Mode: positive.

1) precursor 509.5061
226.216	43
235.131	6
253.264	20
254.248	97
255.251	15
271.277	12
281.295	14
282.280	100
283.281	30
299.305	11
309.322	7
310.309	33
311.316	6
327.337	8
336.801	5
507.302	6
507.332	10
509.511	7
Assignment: Likely formula C32H64N2O2 ([M+H]+, ion C32H65N2O2+). Class: Fatty Acyls. Estimated probability 0.95. It comes off at 11.2 min.
Peaks: m/z 226.216 C14H28NO+; m/z 253.264 C16H33N2+; m/z 254.248 C16H32NO+; m/z 281.295 C18H37N2+; m/z 299.305 C18H39N2O+; m/z 310.309 C20H40NO+; m/z 327.337 C20H43N2O+
Chance of each structure for C32H64N2O2 [M+H]+: N-[2-(tetradecanoylamino)ethyl]hexadecanamide, CCCCCCCCCCCCCCCC(=O)NCCNC(=O)CCCCCCCCCCCCC 50%; not listed 50%

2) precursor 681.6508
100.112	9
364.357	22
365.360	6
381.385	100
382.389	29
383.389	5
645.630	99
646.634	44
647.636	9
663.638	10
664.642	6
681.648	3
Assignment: Tentatively CCCCCCC(O)CCCCCCCCCCC(=O)NCCCCCCNC(=O)CCCCCCCCCCC(O)CCCCCC or a related isomer (C42H84N2O4, [M+H]+). Class: Fatty Acyls. Estimated probability 0.51. It comes off at 9.6 min.
Peaks: m/z 100.112 C6H14N+; m/z 364.357 C24H46NO+; m/z 381.385 C24H49N2O+; m/z 645.630 C42H81N2O2+; m/z 663.638 C42H83N2O3+; m/z 681.648 C42H85N2O4+ (precursor)
Chance of each structure for C42H84N2O4 [M+H]+: CCCCCCC(O)CCCCCCCCCCC(=O)NCCCCCCNC(=O)CCCCCCCCCCC(O)CCCCCC 51%; CCCCCCCCC(O)CCCCCCCCC(=O)NCCCCCCNC(=O)CCCCCCCCC(O)CCCCCCCC 4%; not listed 45%

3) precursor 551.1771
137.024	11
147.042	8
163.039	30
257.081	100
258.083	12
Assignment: Likely Isoliquiritin apioside, O=C(C=Cc1ccc(OC2OC(CO)C(O)C(O)C2OC2OCC(O)(CO)C2O)cc1)c1ccc(O)cc1O or a close isomer (C26H30O13, [M+H]+). Class: Flavonoids. Estimated probability 0.71. It comes off at 4.2 min.
Peaks: m/z 137.024 C7H5O3+; m/z 163.039 C9H7O3+; m/z 257.081 C15H13O4+
Chance of each structure for C26H30O13 [M+H]+: Neoliquiritin 2''-apioside, O=C1CC(c2ccc(O)cc2)Oc2cc(OC3OC(CO)C(O)C(O)C3OC3OCC(O)(CO)C3O)ccc21 26%; Liquiritin apioside, O=C1CC(c2ccc(OC3OC(CO)C(O)C(O)C3OC3OCC(O)(CO)C3O)cc2)Oc2cc(O)ccc21 16%; Isoliquiritin apioside, O=C(C=Cc1ccc(OC2OC(CO)C(O)C(O)C2OC2OCC(O)(CO)C2O)cc1)c1ccc(O)cc1O 9%; Liguiritigenin-7-O-apiosyl-4'-O-glucoside, O=C1CC(c2ccc(OC3OC(CO)C(O)C(O)C3O)cc2)Oc2cc(OC3OCC(O)(CO)C3O)ccc21 5%; not listed 44%

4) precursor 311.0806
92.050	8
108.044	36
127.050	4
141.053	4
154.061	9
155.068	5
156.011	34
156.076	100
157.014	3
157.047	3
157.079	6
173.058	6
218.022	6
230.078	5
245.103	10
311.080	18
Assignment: Likely Sulfadimethoxine, COc1cc(NS(=O)(=O)c2ccc(N)cc2)nc(OC)n1 (C12H14N4O4S, [M+H]+). Class: Benzene and substituted derivatives. Estimated probability 0.79. It comes off at 4.3 min.
Peaks: m/z 92.050 C6H6N+ (*c1ccc(N)cc1); m/z 108.044 C6H6NO+; m/z 127.050 C5H7N2O2+; m/z 154.061 C6H8N3O2+ (*Nc1cc(OC)nc(OC)n1); m/z 156.011 C6H6NO2S+ (*S(=O)(=O)c1ccc(N)cc1); m/z 156.076 C6H10N3O2+ (*Nc1cc(OC)nc(OC)n1); m/z 218.022 C6H8N3O4S+ (*S(=O)(=O)Nc1cc(OC)nc(OC)n1); m/z 245.103 C12H13N4O2+; m/z 311.080 C12H15N4O4S+ (precursor)
Chance of each structure for C12H14N4O4S [M+H]+: Sulfadimethoxine, COc1cc(NS(=O)(=O)c2ccc(N)cc2)nc(OC)n1 79%; sulphamoprine, COc1cc(OC)nc(NS(=O)(=O)c2ccc(N)cc2)n1 9%; Sulfadoxine, COc1ncnc(NS(=O)(=O)c2ccc(N)cc2)c1OC 5%; not listed 7%

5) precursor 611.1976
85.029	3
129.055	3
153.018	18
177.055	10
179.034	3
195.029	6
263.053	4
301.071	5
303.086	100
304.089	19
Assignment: Tentatively Hesperidin, COc1ccc(C2CC(=O)c3c(O)cc(OC4OC(COC5OC(C)C(O)C(O)C5O)C(O)C(O)C4O)cc3O2)cc1O or a related isomer (C28H34O15, [M+H]+). Class: Flavonoids. Estimated probability 0.52. It comes off at 4.1 min.
Peaks: m/z 153.018 C7H5O4+; m/z 177.055 C10H9O3+; m/z 195.029 C9H7O5+; m/z 301.071 C16H13O6+; m/z 303.086 C16H15O6+
Chance of each structure for C28H34O15 [M+H]+: Hesperidin, COc1ccc(C2CC(=O)c3c(O)cc(OC4OC(COC5OC(C)C(O)C(O)C5O)C(O)C(O)C4O)cc3O2)cc1O 52%; Neohesperidin, COc1ccc(C2CC(=O)c3c(O)cc(OC4OC(CO)C(O)C(O)C4OC4OC(C)C(O)C(O)C4O)cc3O2)cc1O 15%; not listed 33%

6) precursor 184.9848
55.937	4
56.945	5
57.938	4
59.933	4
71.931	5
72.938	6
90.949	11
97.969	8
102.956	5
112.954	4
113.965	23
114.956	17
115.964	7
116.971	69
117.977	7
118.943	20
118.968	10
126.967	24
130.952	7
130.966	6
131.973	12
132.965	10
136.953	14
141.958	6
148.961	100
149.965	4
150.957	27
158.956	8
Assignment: Likely inorganic or metal-containing ion. Estimated probability 0.80. It comes off at 13.2 min.

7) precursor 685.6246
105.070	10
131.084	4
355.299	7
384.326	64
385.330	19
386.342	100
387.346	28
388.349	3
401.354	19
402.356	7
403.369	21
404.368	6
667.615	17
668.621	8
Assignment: Ion formula probably C44H81N2O3+. Estimated probability 0.59. It comes off at 11.1 min.
Peaks: m/z 105.070 C8H9+; m/z 355.299 C25H39O+; m/z 384.326 C26H42NO+; m/z 386.342 C26H44NO+; m/z 401.354 C26H45N2O+; m/z 403.369 C26H47N2O+; m/z 667.615 C44H79N2O2+
Chance of each structure for C44H80N2O3 [M+H]+: CCCCCCCCCCCCCCCCCC(=O)NCc1cccc(CNC(=O)CCCCCCCCCCC(O)CCCCCC)c1 26%; not listed 74%

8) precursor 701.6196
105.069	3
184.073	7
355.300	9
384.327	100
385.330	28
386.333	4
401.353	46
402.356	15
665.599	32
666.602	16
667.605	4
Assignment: Ion formula probably C44H81N2O4+. Class: Fatty Acyls. Estimated probability 0.67. It comes off at 9.6 min.
Peaks: m/z 355.300 C25H39O+; m/z 384.327 C26H42NO+; m/z 401.353 C26H45N2O+; m/z 665.599 C44H77N2O2+
Chance of each structure for C44H80N2O4 [M+H]+: CCCCCCC(O)CCCCCCCCCCC(=O)NCc1cccc(CNC(=O)CCCCCCCCCCC(O)CCCCCC)c1 28%; CCCCCCC(O)CCCCCCCCCCC(=O)NCc1ccc(CNC(=O)CCCCCCCCCCC(O)CCCCCC)cc1 17%; CCCCCCCC(O)CCCCCCCCCC(=O)NCc1cccc(CNC(=O)CCCCCCCCCC(O)CCCCCCC)c1 3%; not listed 52%

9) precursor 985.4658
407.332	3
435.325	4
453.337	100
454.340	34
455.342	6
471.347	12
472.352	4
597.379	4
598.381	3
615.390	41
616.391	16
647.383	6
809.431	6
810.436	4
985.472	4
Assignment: Tentatively CC1(C(=O)OC2OC(CO)C(O)C(O)C2O)CCC2(C)CCC3(C)C(=CC(=O)C4C5(C)CCC(OC6OC(C(=O)O)C(O)C(O)C6OC6OC(C(=O)O)C(O)C(O)C6O)C(C)(C)C5CCC43C)C2C1 or a related isomer (C48H72O21, [M+H]+). Estimated probability 0.62. It comes off at 4.9 min.
Peaks: m/z 453.337 C30H45O3+; m/z 471.347 C30H47O4+; m/z 597.379 C36H53O7+; m/z 615.390 C36H55O8+; m/z 647.383 C29H59O15+; m/z 809.431 C42H65O15+; m/z 985.472 C48H73O21+ (precursor)
Chance of each structure for C48H72O21 [M+H]+: CC1(C(=O)OC2OC(CO)C(O)C(O)C2O)CCC2(C)CCC3(C)C(=CC(=O)C4C5(C)CCC(OC6OC(C(=O)O)C(O)C(O)C6OC6OC(C(=O)O)C(O)C(O)C6O)C(C)(C)C5CCC43C)C2C1 62%; CC1(C(=O)O)CCC2(C)CCC3(C)C(=CC(=O)C4C5(C)CCC(OC6OC(C(=O)O)C(O)C(O)C6OC6OC(C(=O)O)C(O)C(O)C6OC6OC(CO)C(O)C(O)C6O)C(C)(C)C5CCC43C)C2C1 6%; CC12CCC(C)(C(=O)O)C(C3OC(CO)C(O)C(O)C3O)C1C1=CC(=O)C3C4(C)CCC(OC5OC(C(=O)O)C(O)C(O)C5OC5OC(C(=O)O)C(O)C(O)C5O)C(C)(C)C4CCC3(C)C1(C)CC2 4%; CC1(C(=O)O)CCC2(C)CCC3(C)C(=CC(=O)C4C5(C)CCC(OC6OC(C(=O)O)C(O)C(O)C6OC6OC(C(=O)O)C(OC7OC(CO)C(O)C(O)C7O)C(O)C6O)C(C)(C)C5CCC43C)C2C1 3%; not listed 25%

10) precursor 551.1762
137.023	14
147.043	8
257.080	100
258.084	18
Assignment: Likely Isoliquiritin apioside, O=C(C=Cc1ccc(OC2OC(CO)C(O)C(O)C2OC2OCC(O)(CO)C2O)cc1)c1ccc(O)cc1O or a close isomer (C26H30O13, [M+H]+). Class: Flavonoids. Estimated probability 0.72. It comes off at 4.2 min.
Peaks: m/z 137.023 C7H5O3+; m/z 257.080 C15H13O4+
Chance of each structure for C26H30O13 [M+H]+: Neoliquiritin 2''-apioside, O=C1CC(c2ccc(O)cc2)Oc2cc(OC3OC(CO)C(O)C(O)C3OC3OCC(O)(CO)C3O)ccc21 26%; Liquiritin apioside, O=C1CC(c2ccc(OC3OC(CO)C(O)C(O)C3OC3OCC(O)(CO)C3O)cc2)Oc2cc(O)ccc21 16%; Isoliquiritin apioside, O=C(C=Cc1ccc(OC2OC(CO)C(O)C(O)C2OC2OCC(O)(CO)C2O)cc1)c1ccc(O)cc1O 9%; Liguiritigenin-7-O-apiosyl-4'-O-glucoside, O=C1CC(c2ccc(OC3OC(CO)C(O)C(O)C3O)cc2)Oc2cc(OC3OCC(O)(CO)C3O)ccc21 5%; not listed 44%

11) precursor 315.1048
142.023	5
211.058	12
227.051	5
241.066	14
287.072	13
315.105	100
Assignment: Likely formula C12H20O8 ([M+Na]+, ion C12H20NaO8+). Estimated probability 0.92. It comes off at 4.1 min.
Peaks: m/z 211.058 C8H12NaO5+; m/z 287.072 C10H16NaO8+; m/z 315.105 C12H20NaO8+ (precursor)
Chance of each structure for C12H20O8 [M+Na]+: triethyl (1S,2R)-1,2-dihydroxypropane-1,2,3-tricarboxylate, CCOC(=O)CC(O)(C(=O)OCC)C(O)C(=O)OCC (in silico) 6%; CCOC(=O)CC(O)(CC(=O)OCCO)C(=O)OCC (in silico) 4%; not listed 90%

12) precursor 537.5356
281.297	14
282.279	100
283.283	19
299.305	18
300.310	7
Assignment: Tentatively N-[2-(hexadecanoylamino)ethyl]hexadecanamide, CCCCCCCCCCCCCCCC(=O)NCCNC(=O)CCCCCCCCCCCCCCC or a related isomer (C34H68N2O2, [M+H]+). Class: Fatty Acyls. This scan alone may not settle the call. Estimated probability 0.60. It comes off at 12.0 min.
Peaks: m/z 282.279 C18H36NO+; m/z 299.305 C18H39N2O+
Chance of each structure for C34H68N2O2 [M+H]+: N-[2-(hexadecanoylamino)ethyl]hexadecanamide, CCCCCCCCCCCCCCCC(=O)NCCNC(=O)CCCCCCCCCCCCCCC 60%; not listed 40%

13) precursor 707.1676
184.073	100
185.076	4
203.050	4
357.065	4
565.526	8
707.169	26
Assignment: Likely siloxane background ion. This scan alone may not settle the call. Estimated probability 0.93. It comes off at 10.0 min.

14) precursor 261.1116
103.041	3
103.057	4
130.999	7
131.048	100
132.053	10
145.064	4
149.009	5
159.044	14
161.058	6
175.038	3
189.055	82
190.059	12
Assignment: Tentatively Isomeranzin, COc1ccc2ccc(=O)oc2c1CC(=O)C(C)C or a related isomer (C15H16O4, [M+H]+). Class: Coumarins and derivatives. Estimated probability 0.56. It comes off at 4.3 min.
Peaks: m/z 131.048 C9H7O+; m/z 159.044 C10H7O2+; m/z 189.055 C11H9O3+
Chance of each structure: Meranzin, COc1ccc2ccc(=O)oc2c1CC(O)C(C)(C)O as [M+H-H2O]+ 13%; Isomeranzin, COc1ccc2ccc(=O)oc2c1CC(=O)C(C)C as [M+H]+ 9%; Meranzin, COc1ccc2ccc(=O)oc2c1CC1OC1(C)C as [M+H]+ 8%; not listed 70%

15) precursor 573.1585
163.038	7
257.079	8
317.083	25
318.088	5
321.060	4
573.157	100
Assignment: Likely formula C26H30O13 ([M+Na]+, ion C26H30NaO13+). Estimated probability 0.71. It comes off at 3.7 min.
Peaks: m/z 163.038 C9H7O3+; m/z 257.079 C13H14NaO4+; m/z 317.083 C11H18NaO9+; m/z 321.060 C15H13O8+; m/z 573.157 C26H30NaO13+ (precursor)
Chance of each structure for C26H30O13 [M+Na]+: Isoliquiritin apioside, O=C(C=Cc1ccc(OC2OC(CO)C(O)C(O)C2OC2OCC(O)(CO)C2O)cc1)c1ccc(O)cc1O 7%; Liquiritin apioside, O=C1CC(c2ccc(OC3OC(CO)C(O)C(O)C3OC3OCC(O)(CO)C3O)cc2)Oc2cc(O)ccc21 3%; not listed 90%

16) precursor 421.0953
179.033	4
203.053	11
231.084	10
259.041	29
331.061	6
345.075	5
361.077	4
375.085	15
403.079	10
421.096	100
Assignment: Likely formula C14H22O13 ([M+Na]+, ion C14H22NaO13+). Estimated probability 0.89. It comes off at 0.4 min.
Peaks: m/z 179.033 C9H7O4+; m/z 203.053 C6H12NaO6+; m/z 231.084 C8H16NaO6+; m/z 259.041 C8H12NaO8+; m/z 361.077 C14H17O11+; m/z 421.096 C14H22NaO13+ (precursor)

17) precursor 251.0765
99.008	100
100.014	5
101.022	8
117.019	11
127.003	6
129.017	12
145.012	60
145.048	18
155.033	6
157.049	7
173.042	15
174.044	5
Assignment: Likely formula C9H14O8 ([M+H]+, ion C9H15O8+). Estimated probability 0.86. It comes off at 1.1 min.
Peaks: m/z 99.008 C4H3O3+; m/z 117.019 C4H5O4+; m/z 127.003 C5H3O4+; m/z 145.012 C5H5O5+; m/z 155.033 C7H7O4+; m/z 157.049 C7H9O4+

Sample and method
Source given for the study: food metagenome
Mass spectrometer: maXis
Method: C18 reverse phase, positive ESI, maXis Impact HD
Material: beverage
Extract: ethanol-water
Project: GFOP - Food - Plate1-26;28
